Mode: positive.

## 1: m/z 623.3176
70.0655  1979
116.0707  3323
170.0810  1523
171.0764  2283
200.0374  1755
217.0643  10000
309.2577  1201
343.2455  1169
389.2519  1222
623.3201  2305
By mass alone: 171.0764 C7H11N2O3+, 170.0810 C8H12NO3+, 116.0707 C5H10NO2+, 70.0655 C4H8N+. Possible markers: 70.0655 (proline immonium). Observed at 4.9 min.

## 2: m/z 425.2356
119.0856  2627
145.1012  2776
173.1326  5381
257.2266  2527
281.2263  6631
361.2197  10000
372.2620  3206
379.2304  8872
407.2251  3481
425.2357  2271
Best ion formula, uncertain: C23H37O5S+. Observed at 4.9 min.
Annotated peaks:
  m/z 119.0856 C9H11+
  m/z 145.1012 C11H13+
  m/z 173.1326 C13H17+
  m/z 257.2266 C19H29+
  m/z 281.2263 C21H29+
  m/z 361.2197 C22H33O2S+
  m/z 379.2304 C22H35O3S+
  m/z 407.2251 C23H35O4S+
  m/z 425.2357 C23H37O5S+ (precursor)

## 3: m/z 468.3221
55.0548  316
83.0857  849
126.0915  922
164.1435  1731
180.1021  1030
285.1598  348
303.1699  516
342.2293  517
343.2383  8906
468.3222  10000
Best ion formula, uncertain: C28H42N3O3+. Observed at 4.9 min.
Annotated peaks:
  m/z 83.0857 C6H11+
  m/z 126.0915 C7H12NO+
  m/z 164.1435 C11H18N+
  m/z 180.1021 C10H14NO2+
  m/z 303.1699 C17H23N2O3+
  m/z 343.2383 C21H31N2O2+
  m/z 468.3222 C28H42N3O3+ (precursor)

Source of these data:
Source given for the study: environmental samples
Mass spectrometer: Q Exactive
Study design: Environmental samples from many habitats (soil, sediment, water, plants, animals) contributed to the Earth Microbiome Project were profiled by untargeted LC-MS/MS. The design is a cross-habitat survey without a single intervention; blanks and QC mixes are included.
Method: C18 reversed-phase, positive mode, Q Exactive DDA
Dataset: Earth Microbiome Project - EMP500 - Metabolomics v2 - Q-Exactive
